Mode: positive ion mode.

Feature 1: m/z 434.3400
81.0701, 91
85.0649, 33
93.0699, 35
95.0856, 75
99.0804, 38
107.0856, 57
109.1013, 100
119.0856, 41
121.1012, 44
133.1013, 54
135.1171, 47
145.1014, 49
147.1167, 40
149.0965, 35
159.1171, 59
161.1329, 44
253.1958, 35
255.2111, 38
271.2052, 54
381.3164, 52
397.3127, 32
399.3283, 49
Small ions: 161.1329 C12H17+, 159.1171 C12H15+, 147.1167 C11H15+, 145.1014 C11H13+, 135.1171 C10H15+, 133.1013 C10H13+, 121.1012 C9H13+, 119.0856 C9H11+, 109.1013 C8H13+, 107.0856 C8H11+, 95.0856 C7H11+, 93.0699 C7H9+, 81.0701 C6H9+. Ranked ion formulas (unconfirmed): C30H44NO+ (95% of fragment height). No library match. Retention time: 4.0 min.

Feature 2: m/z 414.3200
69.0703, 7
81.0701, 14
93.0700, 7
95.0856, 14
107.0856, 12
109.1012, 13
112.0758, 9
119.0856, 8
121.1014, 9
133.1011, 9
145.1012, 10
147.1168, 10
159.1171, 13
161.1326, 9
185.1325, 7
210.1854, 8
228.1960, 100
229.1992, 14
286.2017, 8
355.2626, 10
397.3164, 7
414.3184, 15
Small ions: 161.1326 C12H17+, 159.1171 C12H15+, 147.1168 C11H15+, 145.1012 C11H13+, 133.1011 C10H13+, 121.1014 C9H13+, 119.0856 C9H11+, 109.1012 C8H13+, 107.0856 C8H11+, 95.0856 C7H11+, 93.0700 C7H9+, 81.0701 C6H9+, 69.0703 C5H9+. Ranked ion formulas (unconfirmed): C23H44NO5+ (90% of fragment height). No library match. Retention time: 4.1 min.

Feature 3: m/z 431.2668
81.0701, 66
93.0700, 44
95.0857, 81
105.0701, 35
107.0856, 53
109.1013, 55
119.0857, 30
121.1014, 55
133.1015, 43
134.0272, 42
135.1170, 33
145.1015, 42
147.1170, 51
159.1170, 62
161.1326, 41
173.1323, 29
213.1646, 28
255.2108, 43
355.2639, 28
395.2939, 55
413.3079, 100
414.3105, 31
Small ions: 173.1323 C13H17+, 161.1326 C12H17+, 159.1170 C12H15+, 147.1170 C11H15+, 145.1015 C11H13+, 135.1170 C10H15+, 133.1015 C10H13+, 121.1014 C9H13+, 119.0857 C9H11+, 109.1013 C8H13+, 107.0856 C8H11+, 105.0701 C8H9+, 95.0857 C7H11+, 93.0700 C7H9+, 81.0701 C6H9+. Formula: undetermined. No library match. Retention time: 4.1 min.

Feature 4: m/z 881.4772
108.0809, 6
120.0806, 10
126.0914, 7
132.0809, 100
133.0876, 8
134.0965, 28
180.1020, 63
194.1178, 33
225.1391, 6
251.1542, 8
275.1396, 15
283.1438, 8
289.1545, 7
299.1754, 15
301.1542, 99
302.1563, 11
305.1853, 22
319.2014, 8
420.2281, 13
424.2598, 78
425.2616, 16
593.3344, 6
Small ions: 134.0965 C9H12N+, 132.0809 C9H10N+, 120.0806 C8H10N+, 108.0809 C7H10N+. Formula: undetermined. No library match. Retention time: 4.1 min.

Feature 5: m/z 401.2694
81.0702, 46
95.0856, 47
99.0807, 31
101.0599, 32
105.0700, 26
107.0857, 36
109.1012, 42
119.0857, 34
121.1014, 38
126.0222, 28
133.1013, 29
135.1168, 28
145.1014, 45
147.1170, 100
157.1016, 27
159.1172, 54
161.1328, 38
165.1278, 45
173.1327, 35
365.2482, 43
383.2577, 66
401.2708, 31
Ion C25H37O4+, likely [M+H]+ of C25H36O4; structure open. Confidence 0.77. Retention time: 4.1 min.
Peak formulas, by exact mass: m/z 401.2708 precursor | m/z 383.2577 C25H35O3+ loss of H2O | m/z 365.2482 C25H33O2+ loss of 2 H2O | m/z 173.1327 C13H17+ | m/z 165.1278 C11H17O+ | m/z 161.1328 C12H17+ | m/z 159.1172 C12H15+ | m/z 157.1016 C12H13+ | m/z 147.1170 C11H15+ | m/z 145.1014 C11H13+ | m/z 135.1168 C10H15+ | m/z 133.1013 C10H13+ | m/z 121.1014 C9H13+ | m/z 119.0857 C9H11+ | m/z 109.1012 C8H13+ | m/z 107.0857 C8H11+ | m/z 105.0700 C8H9+ | m/z 101.0599 C5H9O2+ | m/z 99.0807 C6H11O+ | m/z 95.0856 C7H11+ | m/z 81.0702 C6H9+

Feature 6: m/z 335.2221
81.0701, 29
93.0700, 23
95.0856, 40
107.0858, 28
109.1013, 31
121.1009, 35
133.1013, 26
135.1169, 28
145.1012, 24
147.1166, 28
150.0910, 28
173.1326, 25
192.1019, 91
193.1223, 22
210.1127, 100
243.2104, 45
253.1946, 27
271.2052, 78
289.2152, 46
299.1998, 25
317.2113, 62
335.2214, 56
Ion C20H31O4+, likely [M+H]+ of C20H30O4; structure open. Confidence 0.82. Retention time: 4.2 min.
Peak formulas, by exact mass: m/z 335.2214 precursor | m/z 317.2113 C20H29O3+ loss of H2O | m/z 299.1998 C20H27O2+ loss of 2 H2O | m/z 289.2152 C19H29O2+ loss of CH2O2 | m/z 271.2052 C19H27O+ loss of CH2O2 + H2O | m/z 253.1946 C19H25+ loss of CH6O4 | m/z 243.2104 C18H27+ loss of C2H4O4 | m/z 193.1223 C12H17O2+ | m/z 173.1326 C13H17+ | m/z 147.1166 C11H15+ | m/z 145.1012 C11H13+ | m/z 135.1169 C10H15+ | m/z 133.1013 C10H13+ | m/z 121.1009 C9H13+ | m/z 109.1013 C8H13+ | m/z 107.0858 C8H11+ | m/z 95.0856 C7H11+ | m/z 93.0700 C7H9+ | m/z 81.0701 C6H9+
Structure candidates for C20H30O4 [M+H]+, most likely first: Agathic acid, C=C1CCC2C(C)(C(=O)O)CCCC2(C)C1CCC(C)=CC(=O)O 24% | CC1(C(=O)O)CCCC2(C)C3CCC4CC3(CCC12)CC4C(=O)O 15% | C=CC1(C)CC(O)C2(CCC3C(C)(C(=O)O)CCCC3(C)C2=O)C1 6% | none of these 55%

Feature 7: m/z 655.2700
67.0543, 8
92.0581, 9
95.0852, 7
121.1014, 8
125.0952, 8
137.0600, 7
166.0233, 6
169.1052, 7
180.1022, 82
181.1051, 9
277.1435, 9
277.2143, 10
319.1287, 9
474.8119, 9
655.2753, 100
Small ions: 121.1014 C9H13+, 95.0852 C7H11+, 67.0543 C5H7+. Formula: undetermined. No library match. Retention time: 4.2 min.

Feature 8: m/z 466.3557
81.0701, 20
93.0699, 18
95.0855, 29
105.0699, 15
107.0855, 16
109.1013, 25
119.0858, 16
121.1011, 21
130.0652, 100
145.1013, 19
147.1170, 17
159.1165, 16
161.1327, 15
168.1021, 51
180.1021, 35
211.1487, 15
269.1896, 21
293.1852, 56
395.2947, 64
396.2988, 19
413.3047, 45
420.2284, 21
Best ion formula, uncertain: C27H48NO5+. Likely class: Steroids and steroid derivatives. Confidence 0.53. Retention time: 4.2 min.
Peak formulas, by exact mass: m/z 413.3047 C27H41O3+ loss of 2 H2O + NH3 | m/z 395.2947 C27H39O2+ loss of H9NO3 | m/z 211.1487 C16H19+ | m/z 180.1021 C10H14NO2+ | m/z 168.1021 C9H14NO2+ | m/z 161.1327 C12H17+ | m/z 159.1165 C12H15+ | m/z 147.1170 C11H15+ | m/z 145.1013 C11H13+ | m/z 121.1011 C9H13+ | m/z 119.0858 C9H11+ | m/z 109.1013 C8H13+ | m/z 107.0855 C8H11+ | m/z 105.0699 C8H9+ | m/z 95.0855 C7H11+ | m/z 93.0699 C7H9+ | m/z 81.0701 C6H9+

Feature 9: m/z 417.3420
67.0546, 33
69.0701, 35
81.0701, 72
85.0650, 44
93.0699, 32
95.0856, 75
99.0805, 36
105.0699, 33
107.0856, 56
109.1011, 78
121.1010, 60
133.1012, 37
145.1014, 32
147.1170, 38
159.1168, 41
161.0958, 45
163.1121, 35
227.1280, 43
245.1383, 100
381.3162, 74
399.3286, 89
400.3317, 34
Small ions: 159.1168 C12H15+, 147.1170 C11H15+, 145.1014 C11H13+, 133.1012 C10H13+, 121.1010 C9H13+, 109.1011 C8H13+, 107.0856 C8H11+, 105.0699 C8H9+, 95.0856 C7H11+, 93.0699 C7H9+, 81.0701 C6H9+, 69.0701 C5H9+, 67.0546 C5H7+. Formula: undetermined. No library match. Retention time: 4.2 min.

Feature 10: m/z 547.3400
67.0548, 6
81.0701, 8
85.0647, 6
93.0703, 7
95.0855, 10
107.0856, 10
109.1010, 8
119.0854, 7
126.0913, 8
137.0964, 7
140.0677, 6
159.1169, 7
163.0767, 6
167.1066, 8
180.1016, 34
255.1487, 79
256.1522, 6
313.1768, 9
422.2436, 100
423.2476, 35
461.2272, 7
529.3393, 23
Small ions: 159.1169 C12H15+, 119.0854 C9H11+, 109.1010 C8H13+, 107.0856 C8H11+, 95.0855 C7H11+, 93.0703 C7H9+, 81.0701 C6H9+, 67.0548 C5H7+. Formula: undetermined. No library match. Retention time: 4.2 min.

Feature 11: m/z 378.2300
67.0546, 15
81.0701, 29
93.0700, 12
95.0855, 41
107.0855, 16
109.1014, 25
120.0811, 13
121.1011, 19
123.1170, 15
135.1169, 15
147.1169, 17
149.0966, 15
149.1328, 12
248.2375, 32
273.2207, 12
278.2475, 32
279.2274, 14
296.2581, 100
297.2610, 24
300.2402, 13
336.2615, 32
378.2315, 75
Best ion formula, uncertain: C18H36NO5S+. A better scan would help confirm this. Confidence 0.75. Retention time: 4.3 min.
Peak formulas, by exact mass: m/z 378.2315 precursor | m/z 296.2581 C18H34NO2+ loss of H2O3S | m/z 278.2475 C18H32NO+ loss of H4O4S | m/z 248.2375 C17H30N+ | m/z 149.1328 C11H17+ | m/z 149.0966 C10H13O+ | m/z 147.1169 C11H15+ | m/z 135.1169 C10H15+ | m/z 123.1170 C9H15+ | m/z 121.1011 C9H13+ | m/z 109.1014 C8H13+ | m/z 107.0855 C8H11+ | m/z 95.0855 C7H11+ | m/z 93.0700 C7H9+ | m/z 81.0701 C6H9+ | m/z 67.0546 C5H7+

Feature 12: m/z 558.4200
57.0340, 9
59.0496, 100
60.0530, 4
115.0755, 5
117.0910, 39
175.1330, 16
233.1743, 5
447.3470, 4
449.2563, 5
Likely PPG (9), CC(O)COC(C)COC(C)COC(C)COC(C)COC(C)COC(C)COC(C)COC(C)CO (C27H56O10, [M+NH4]+). Confidence 0.88. Retention time: 4.3 min.
Peak formulas, by exact mass: m/z 233.1743 C12H25O4+ | m/z 175.1330 C9H19O3+ | m/z 117.0910 C6H13O2+ | m/z 115.0755 C6H11O2+ | m/z 59.0496 C3H7O+ | m/z 57.0340 C3H5O+
Structure candidates for C27H56O10 [M+NH4]+, most likely first: PPG (9), CC(O)COC(C)COC(C)COC(C)COC(C)COC(C)COC(C)COC(C)COC(C)CO 88% | none of these 12%

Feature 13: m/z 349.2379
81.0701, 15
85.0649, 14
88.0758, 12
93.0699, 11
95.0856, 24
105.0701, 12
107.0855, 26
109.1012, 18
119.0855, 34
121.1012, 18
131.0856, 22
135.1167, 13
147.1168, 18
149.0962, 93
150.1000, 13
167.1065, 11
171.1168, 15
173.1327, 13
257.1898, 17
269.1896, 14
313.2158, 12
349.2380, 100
Best ion formula, uncertain: C21H33O4+. Confidence 0.70. Retention time: 4.3 min.
Peak formulas, by exact mass: m/z 349.2380 precursor | m/z 313.2158 C21H29O2+ loss of 2 H2O | m/z 269.1896 C19H25O+ loss of C2H8O3 | m/z 257.1898 C18H25O+ loss of C3H8O3 | m/z 173.1327 C13H17+ | m/z 171.1168 C13H15+ | m/z 167.1065 C10H15O2+ | m/z 149.0962 C10H13O+ | m/z 147.1168 C11H15+ | m/z 135.1167 C10H15+ | m/z 131.0856 C10H11+ | m/z 121.1012 C9H13+ | m/z 119.0855 C9H11+ | m/z 109.1012 C8H13+ | m/z 107.0855 C8H11+ | m/z 105.0701 C8H9+ | m/z 95.0856 C7H11+ | m/z 93.0699 C7H9+ | m/z 85.0649 C5H9O+ | m/z 81.0701 C6H9+

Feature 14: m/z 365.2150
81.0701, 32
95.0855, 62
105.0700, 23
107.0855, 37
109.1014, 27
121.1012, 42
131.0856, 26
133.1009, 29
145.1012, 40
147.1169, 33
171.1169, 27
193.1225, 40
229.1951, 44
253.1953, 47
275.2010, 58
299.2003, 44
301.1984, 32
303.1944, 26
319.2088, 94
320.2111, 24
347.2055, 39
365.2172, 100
Mass differences fit H2O to 347.2055, CH2O2 to 319.2088, CH2O2 + H2O to 301.1984. Ranked ion formulas (unconfirmed): C21H33O3S+ (96% of fragment height). If C21H33O3S+: fragment formulas: 347.2055 C21H31O2S+, 319.2088 C20H31OS+, 303.1944 C19H27O3+, 301.1984 C20H29S+, 299.2003 C20H27O2+, 275.2010 C18H27O2+, 253.1953 C19H25+, 229.1951 C17H25+, 193.1225 C12H17O2+, 171.1169 C13H15+, 147.1169 C11H15+, 145.1012 C11H13+, 133.1009 C10H13+, 131.0856 C10H11+, 121.1012 C9H13+, 109.1014 C8H13+, 107.0855 C8H11+, 105.0700 C8H9+, 95.0855 C7H11+, 81.0701 C6H9+. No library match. Retention time: 4.4 min.

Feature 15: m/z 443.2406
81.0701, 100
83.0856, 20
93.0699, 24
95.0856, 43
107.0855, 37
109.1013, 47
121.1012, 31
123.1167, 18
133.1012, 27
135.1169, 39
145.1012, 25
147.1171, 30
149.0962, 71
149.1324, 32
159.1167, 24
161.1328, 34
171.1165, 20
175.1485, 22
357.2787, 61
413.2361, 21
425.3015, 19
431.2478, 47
Small ions: 171.1165 C13H15+, 161.1328 C12H17+, 159.1167 C12H15+, 149.1324 C11H17+, 147.1171 C11H15+, 145.1012 C11H13+, 135.1169 C10H15+, 133.1012 C10H13+, 123.1167 C9H15+, 121.1012 C9H13+, 109.1013 C8H13+, 107.0855 C8H11+, 95.0856 C7H11+, 93.0699 C7H9+, 83.0856 C6H11+, 81.0701 C6H9+. Formula: undetermined. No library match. Retention time: 4.4 min.

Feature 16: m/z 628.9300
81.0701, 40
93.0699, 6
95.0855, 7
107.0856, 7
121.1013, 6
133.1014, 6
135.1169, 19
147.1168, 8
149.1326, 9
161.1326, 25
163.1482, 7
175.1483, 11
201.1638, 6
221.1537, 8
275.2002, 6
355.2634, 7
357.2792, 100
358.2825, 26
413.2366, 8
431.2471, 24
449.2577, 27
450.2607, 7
Small ions: 163.1482 C12H19+, 161.1326 C12H17+, 149.1326 C11H17+, 147.1168 C11H15+, 135.1169 C10H15+, 133.1014 C10H13+, 121.1013 C9H13+, 107.0856 C8H11+, 95.0855 C7H11+, 93.0699 C7H9+, 81.0701 C6H9+. Formula: undetermined. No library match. Retention time: 4.5 min.

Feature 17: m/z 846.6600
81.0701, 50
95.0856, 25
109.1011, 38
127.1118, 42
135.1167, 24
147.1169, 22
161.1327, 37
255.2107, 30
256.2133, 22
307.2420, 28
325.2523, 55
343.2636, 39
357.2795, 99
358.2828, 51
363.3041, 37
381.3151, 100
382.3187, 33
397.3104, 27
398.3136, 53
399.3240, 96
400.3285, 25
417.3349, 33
Best ion formula, uncertain: C54H88NO6+. Confidence 0.53. Retention time: 4.5 min.
Peak formulas, by exact mass: m/z 417.3349 C27H45O3+ | m/z 399.3240 C27H43O2+ | m/z 397.3104 C27H41O2+ | m/z 381.3151 C27H41O+ | m/z 363.3041 C27H39+ | m/z 357.2795 C24H37O2+ | m/z 343.2636 C23H35O2+ | m/z 325.2523 C23H33O+ | m/z 307.2420 C23H31+ | m/z 255.2107 C19H27+ | m/z 161.1327 C12H17+ | m/z 147.1169 C11H15+ | m/z 135.1167 C10H15+ | m/z 127.1118 C8H15O+ | m/z 109.1011 C8H13+ | m/z 95.0856 C7H11+ | m/z 81.0701 C6H9+

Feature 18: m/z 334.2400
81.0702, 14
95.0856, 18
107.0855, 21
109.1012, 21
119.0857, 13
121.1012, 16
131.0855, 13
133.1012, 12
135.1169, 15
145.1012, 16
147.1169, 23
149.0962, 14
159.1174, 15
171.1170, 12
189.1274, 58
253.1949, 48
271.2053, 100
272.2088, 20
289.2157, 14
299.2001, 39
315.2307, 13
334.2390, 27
Ion C20H32NO3+, likely [M+NH4]+ of C20H28O3; structure open. Confidence 0.85. Retention time: 4.6 min.
Peak formulas, by exact mass: m/z 334.2390 precursor | m/z 299.2001 C20H27O2+ loss of H2O + NH3 | m/z 289.2157 C19H29O2+ loss of CH3NO | m/z 271.2053 C19H27O+ loss of CH5NO2 | m/z 253.1949 C19H25+ loss of CH7NO3 | m/z 189.1274 C13H17O+ | m/z 171.1170 C13H15+ | m/z 159.1174 C12H15+ | m/z 149.0962 C10H13O+ | m/z 147.1169 C11H15+ | m/z 145.1012 C11H13+ | m/z 135.1169 C10H15+ | m/z 133.1012 C10H13+ | m/z 131.0855 C10H11+ | m/z 121.1012 C9H13+ | m/z 119.0857 C9H11+ | m/z 109.1012 C8H13+ | m/z 107.0855 C8H11+ | m/z 95.0856 C7H11+ | m/z 81.0702 C6H9+
Structure candidates for C20H28O3 [M+NH4]+, most likely first: CC(C)(O)c1ccc2c(c1)CCC1C(C)(C(=O)O)CCCC21C 11% | Majusanic acid E, CC(CO)c1ccc2c(c1)CCC1C(C)(C(=O)O)CCCC21C 5% | none of these 84%

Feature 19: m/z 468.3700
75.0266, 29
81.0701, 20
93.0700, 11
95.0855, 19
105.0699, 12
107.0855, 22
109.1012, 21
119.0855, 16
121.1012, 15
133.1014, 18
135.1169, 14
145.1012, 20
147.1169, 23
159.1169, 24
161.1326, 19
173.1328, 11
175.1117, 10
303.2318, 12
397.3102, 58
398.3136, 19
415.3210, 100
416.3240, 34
Likely trihydroxycholestanoic acid, CC(CCCC(C)C1CCC2C3C(O)CC4CC(O)CCC4(C)C3CC(O)C12C)C(=O)O (C27H46O5, [M+NH4]+). Likely class: Steroids and steroid derivatives. Confidence 0.74. Retention time: 4.6 min.
Peak formulas, by exact mass: m/z 415.3210 C27H43O3+ loss of 2 H2O + NH3 | m/z 397.3102 C27H41O2+ loss of H9NO3 | m/z 175.1117 C12H15O+ | m/z 173.1328 C13H17+ | m/z 161.1326 C12H17+ | m/z 159.1169 C12H15+ | m/z 147.1169 C11H15+ | m/z 145.1012 C11H13+ | m/z 135.1169 C10H15+ | m/z 133.1014 C10H13+ | m/z 121.1012 C9H13+ | m/z 119.0855 C9H11+ | m/z 109.1012 C8H13+ | m/z 107.0855 C8H11+ | m/z 105.0699 C8H9+ | m/z 95.0855 C7H11+ | m/z 93.0700 C7H9+ | m/z 81.0701 C6H9+
Structure candidates for C27H46O5 [M+NH4]+, most likely first: trihydroxycholestanoic acid, CC(CCCC(C)C1CCC2C3C(O)CC4CC(O)CCC4(C)C3CC(O)C12C)C(=O)O 74% | CC(CCCC(C)C1CC(O)C2C3C(O)CC4CC(O)CCC4(C)C3CCC12C)C(=O)O 3% | none of these 23%

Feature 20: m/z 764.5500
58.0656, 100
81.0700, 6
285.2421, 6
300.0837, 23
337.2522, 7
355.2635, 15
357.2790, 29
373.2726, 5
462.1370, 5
Small ions: 81.0700 C6H9+, 58.0656 C3H8N+. Formula: undetermined. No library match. Retention time: 4.6 min.

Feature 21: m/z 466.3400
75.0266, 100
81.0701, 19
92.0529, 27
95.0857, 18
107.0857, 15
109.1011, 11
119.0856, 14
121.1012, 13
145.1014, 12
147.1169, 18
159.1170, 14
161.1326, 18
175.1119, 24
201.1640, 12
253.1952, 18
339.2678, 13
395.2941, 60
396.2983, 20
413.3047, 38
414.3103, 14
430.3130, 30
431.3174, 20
Small ions: 161.1326 C12H17+, 159.1170 C12H15+, 147.1169 C11H15+, 145.1014 C11H13+, 121.1012 C9H13+, 119.0856 C9H11+, 109.1011 C8H13+, 107.0857 C8H11+, 95.0857 C7H11+, 81.0701 C6H9+. Formula: undetermined. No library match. Retention time: 4.6 min.

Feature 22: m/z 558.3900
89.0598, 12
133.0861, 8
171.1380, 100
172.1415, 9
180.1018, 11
Small ions: 89.0598 C4H9O2+. Ranked ion formulas (unconfirmed): C30H57NO6P+ (91% of fragment height). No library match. Retention time: 4.6 min.

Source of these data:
Species: Rattus norvegicus
Acquired on: Q Exactive
Material: feces
Project: ONR RatStudy
